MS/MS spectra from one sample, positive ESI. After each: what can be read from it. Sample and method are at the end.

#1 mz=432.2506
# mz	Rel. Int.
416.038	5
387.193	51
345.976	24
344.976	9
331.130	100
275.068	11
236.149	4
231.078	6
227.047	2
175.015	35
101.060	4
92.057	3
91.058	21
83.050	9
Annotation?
Mass differences fit C2H7N to 387.193. Fragments with one fitting formula: 83.050 C5H7O+. Formula candidates: C21H39NO6P+ 0.46. It comes off at 9.4 min.

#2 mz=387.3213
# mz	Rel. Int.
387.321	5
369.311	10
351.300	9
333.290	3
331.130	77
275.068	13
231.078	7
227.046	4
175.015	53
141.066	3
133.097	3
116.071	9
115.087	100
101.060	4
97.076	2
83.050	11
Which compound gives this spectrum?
Tentatively 3-hydroxyhexadecanoyl ornithine, CCCCCCCCCCCCCC(O)CC(=O)NC(CCCN)C(=O)O or a related isomer (C21H42N2O4, [M+H]+). It comes off at 9.4 min.

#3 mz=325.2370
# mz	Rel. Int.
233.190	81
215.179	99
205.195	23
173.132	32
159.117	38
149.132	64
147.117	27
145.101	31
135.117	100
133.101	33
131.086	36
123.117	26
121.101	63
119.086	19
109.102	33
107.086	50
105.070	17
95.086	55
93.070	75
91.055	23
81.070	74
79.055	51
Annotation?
Likely the lipid MG 16:3 (C19H32O4, [M+H]+). It comes off at 9.4 min.
Annotated peaks: 79.055 = C6H7+; 81.070 = C6H9+; 91.055 = C7H7+; 93.070 = C7H9+; 95.086 = C7H11+; 105.070 = C8H9+; 107.086 = C8H11+; 109.102 = C8H13+; 119.086 = C9H11+; 121.101 = C9H13+; 123.117 = C9H15+; 131.086 = C10H11+; 133.101 = C10H13+; 135.117 = C10H15+; 145.101 = C11H13+; 147.117 = C11H15+; 149.132 = C11H17+; 159.117 = C12H15+; 173.132 = C13H17+; 205.195 = C15H25+; 215.179 = C16H23+; 233.190 = C16H25O+ loss of C3H8O3

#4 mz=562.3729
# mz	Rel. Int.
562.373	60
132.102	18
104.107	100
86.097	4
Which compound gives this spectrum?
Tentatively LDGCC 22:6, CCC=CCC=CCC=CCC=CCC=CCC=CCCC(=O)OCC(O)COC(OCC[N+](C)(C)C)C(=O)[O-] or a related isomer (C32H51NO7, [M+H]+). Class: Glycerolipids. It comes off at 10.1 min.
Annotated peaks: 104.107 = C5H14NO+; 132.102 = C6H14NO2+; 562.373 = precursor
Candidates for C32H51NO7 [M+H]+, with the chance of each: LDGCC 22:6, CCC=CCC=CCC=CCC=CCC=CCC=CCCC(=O)OCC(O)COC(OCC[N+](C)(C)C)C(=O)[O-] 0.67; CCC=CCC=CCC=CCC=CCC=CCC=CCCC(=O)OC(CO)COC(OCC[N+](C)(C)C)C(=O)[O-] (in silico) 0.03; not listed 0.30

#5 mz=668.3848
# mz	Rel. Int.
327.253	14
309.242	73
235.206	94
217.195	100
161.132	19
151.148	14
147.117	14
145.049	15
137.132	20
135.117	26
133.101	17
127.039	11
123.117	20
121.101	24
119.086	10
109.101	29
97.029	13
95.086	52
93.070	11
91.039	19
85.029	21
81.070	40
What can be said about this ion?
Tentative composition C31H58NO14+. It comes off at 9.0 min.
Annotated peaks: 81.070 = C6H9+; 85.029 = C4H5O2+; 91.039 = C3H7O3+; 93.070 = C7H9+; 95.086 = C7H11+; 97.029 = C5H5O2+; 109.101 = C8H13+; 119.086 = C9H11+; 121.101 = C9H13+; 123.117 = C9H15+; 127.039 = C6H7O3+; 133.101 = C10H13+; 135.117 = C10H15+; 137.132 = C10H17+; 145.049 = C6H9O4+; 147.117 = C11H15+; 151.148 = C11H19+; 161.132 = C12H17+; 217.195 = C16H25+; 235.206 = C16H27O+; 309.242 = C19H33O3+; 327.253 = C19H35O4+

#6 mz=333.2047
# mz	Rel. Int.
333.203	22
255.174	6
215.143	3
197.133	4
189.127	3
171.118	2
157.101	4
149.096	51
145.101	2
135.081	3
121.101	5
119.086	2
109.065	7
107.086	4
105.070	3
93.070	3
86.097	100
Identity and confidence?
Fragments with one fitting formula: 149.096 C10H13O+, 109.065 C7H9O+, 86.097 C5H12N+. It comes off at 9.3 min.

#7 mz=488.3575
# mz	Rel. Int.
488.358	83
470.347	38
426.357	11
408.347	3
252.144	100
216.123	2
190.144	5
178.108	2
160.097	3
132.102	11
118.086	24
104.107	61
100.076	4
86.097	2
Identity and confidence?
Tentatively CCCCCCC=CCCCCCCCC(=O)OCC(O)COC(OCC[N+](C)(C)C)C(=O)[O-] or a related isomer (C26H49NO7, [M+H]+). Class: Organonitrogen compounds. It comes off at 10.0 min.
Annotated peaks: 104.107 = C5H14NO+; 118.086 = C5H12NO2+; 132.102 = C6H14NO2+; 190.144 = C9H20NO3+; 252.144 = C10H22NO6+; 426.357 = C25H48NO4+ loss of CH2O3; 470.347 = C26H48NO6+ loss of H2O; 488.358 = precursor
Candidates for C26H49NO7 [M+H]+, with the chance of each: CCCCCCC=CCCCCCCCC(=O)OCC(O)COC(OCC[N+](C)(C)C)C(=O)[O-] 0.65; not listed 0.35

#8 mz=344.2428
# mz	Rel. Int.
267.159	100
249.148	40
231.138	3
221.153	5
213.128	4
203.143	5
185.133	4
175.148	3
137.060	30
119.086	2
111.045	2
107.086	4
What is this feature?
C18H34NO5+; most likely C18H30O5 as [M+NH4]+. No structure assigned. It comes off at 8.8 min.
Annotated peaks: 107.086 = C8H11+; 137.060 = C8H9O2+; 185.133 = C14H17+; 213.128 = C15H17O+; 249.148 = C15H21O3+ loss of C3H13NO2; 267.159 = C15H23O4+ loss of C3H11NO

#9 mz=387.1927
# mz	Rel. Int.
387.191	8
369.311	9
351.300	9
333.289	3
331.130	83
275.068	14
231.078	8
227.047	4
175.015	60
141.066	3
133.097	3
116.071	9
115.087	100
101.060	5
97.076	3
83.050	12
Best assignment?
Tentative composition C21H27N2O5+. A better scan would help confirm this. It comes off at 9.4 min.
Annotated peaks: 83.050 = C5H7O+; 101.060 = C5H9O2+; 115.087 = C5H11N2O+; 116.071 = C5H10NO2+; 331.130 = C17H19N2O5+ loss of C4H8; 387.191 = precursor

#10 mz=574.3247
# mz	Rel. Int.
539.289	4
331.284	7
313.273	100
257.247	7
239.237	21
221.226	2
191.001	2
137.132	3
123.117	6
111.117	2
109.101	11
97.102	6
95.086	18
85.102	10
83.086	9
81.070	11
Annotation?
Tentatively the lipid SQMG 16:0 (C25H48O11S, [M+NH4]+). It comes off at 10.0 min.
Annotated peaks: 81.070 = C6H9+; 83.086 = C6H11+; 85.102 = C6H13+; 95.086 = C7H11+; 97.102 = C7H13+; 109.101 = C8H13+; 123.117 = C9H15+; 239.237 = C16H31O+; 257.247 = C16H33O2+; 313.273 = C19H37O3+; 331.284 = C19H39O4+

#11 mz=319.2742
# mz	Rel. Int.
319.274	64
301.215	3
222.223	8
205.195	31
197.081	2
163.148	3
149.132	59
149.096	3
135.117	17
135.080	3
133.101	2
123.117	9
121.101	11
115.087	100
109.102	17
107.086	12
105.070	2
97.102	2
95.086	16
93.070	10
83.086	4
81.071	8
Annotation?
C20H35N2O+; most likely C20H34N2O as [M+H]+. No structure assigned. It comes off at 9.0 min.
Annotated peaks: 81.071 = C6H9+; 93.070 = C7H9+; 95.086 = C7H11+; 107.086 = C8H11+; 109.102 = C8H13+; 115.087 = C5H11N2O+; 121.101 = C9H13+; 123.117 = C9H15+; 135.117 = C10H15+; 149.132 = C11H17+; 205.195 = C15H25+; 222.223 = C15H28N+ loss of C5H7NO; 319.274 = precursor
Candidates for C20H34N2O [M+H]+, with the chance of each: CC(C)=CCCC(C)=CCCC(C)=CCNC(=O)C1CCCN1 (in silico) 0.12; C=C1CCCC2(C)CCC(C(C)C)C(NC(=O)C3CCCN3)C12 (in silico) 0.04; not listed 0.84

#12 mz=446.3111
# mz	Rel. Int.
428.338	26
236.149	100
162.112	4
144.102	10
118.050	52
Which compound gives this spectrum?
Tentative composition C23H44NO7+. It comes off at 9.9 min.
Annotated peaks: 118.050 = C4H8NO3+; 144.102 = C7H14NO2+; 236.149 = C10H22NO5+

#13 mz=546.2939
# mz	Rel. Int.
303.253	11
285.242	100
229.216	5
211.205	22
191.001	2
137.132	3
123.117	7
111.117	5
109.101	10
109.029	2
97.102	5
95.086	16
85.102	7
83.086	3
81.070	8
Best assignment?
Tentatively the lipid SQMG 14:0 (C23H44O11S, [M+NH4]+). It comes off at 9.4 min.
Annotated peaks: 81.070 = C6H9+; 85.102 = C6H13+; 95.086 = C7H11+; 97.102 = C7H13+; 109.101 = C8H13+; 111.117 = C8H15+; 123.117 = C9H15+; 211.205 = C14H27O+; 229.216 = C14H29O2+; 285.242 = C17H33O3+; 303.253 = C17H35O4+

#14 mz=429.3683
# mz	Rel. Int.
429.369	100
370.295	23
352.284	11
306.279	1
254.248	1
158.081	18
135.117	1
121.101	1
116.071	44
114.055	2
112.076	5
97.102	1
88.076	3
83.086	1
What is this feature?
Tentative composition C24H49N2O4+. Class: Carboxylic acids and derivatives. It comes off at 9.6 min.
Annotated peaks: 88.076 = C4H10NO+; 112.076 = C6H10NO+; 116.071 = C5H10NO2+; 158.081 = C7H12NO3+; 352.284 = C21H38NO3+ loss of C3H11NO; 370.295 = C21H40NO4+ loss of C3H9N; 429.369 = precursor

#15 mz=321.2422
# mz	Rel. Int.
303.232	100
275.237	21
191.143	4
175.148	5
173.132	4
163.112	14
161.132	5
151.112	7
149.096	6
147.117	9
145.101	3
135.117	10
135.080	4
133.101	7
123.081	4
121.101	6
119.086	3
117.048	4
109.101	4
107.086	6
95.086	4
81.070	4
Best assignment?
Tentatively 12,15-Epoxy-13,14-dimethyloctadeca-12,14,16-trienoic acid, CC=Cc1oc(CCCCCCCCCCC(=O)O)c(C)c1C or a related isomer (C20H32O3, [M+H]+). It comes off at 9.4 min.
Annotated peaks: 95.086 = C7H11+; 107.086 = C8H11+; 109.101 = C8H13+; 121.101 = C9H13+; 133.101 = C10H13+; 135.117 = C10H15+; 147.117 = C11H15+; 149.096 = C10H13O+; 151.112 = C10H15O+; 161.132 = C12H17+; 163.112 = C11H15O+; 175.148 = C13H19+; 191.143 = C13H19O+; 275.237 = C19H31O+ loss of CH2O2; 303.232 = C20H31O2+ loss of H2O
Candidates for C20H32O3 [M+H]+, with the chance of each: 12,15-Epoxy-13,14-dimethyloctadeca-12,14,16-trienoic acid, CC=Cc1oc(CCCCCCCCCCC(=O)O)c(C)c1C 0.58; 6-Oxocativic acid, CC1=CC(=O)C2C(C)(C)CCCC2(C)C1CCC(C)CC(=O)O 0.06; not listed 0.36

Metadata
Source given for the study: environmental samples
Mass spectrometer: Q Exactive
Preparation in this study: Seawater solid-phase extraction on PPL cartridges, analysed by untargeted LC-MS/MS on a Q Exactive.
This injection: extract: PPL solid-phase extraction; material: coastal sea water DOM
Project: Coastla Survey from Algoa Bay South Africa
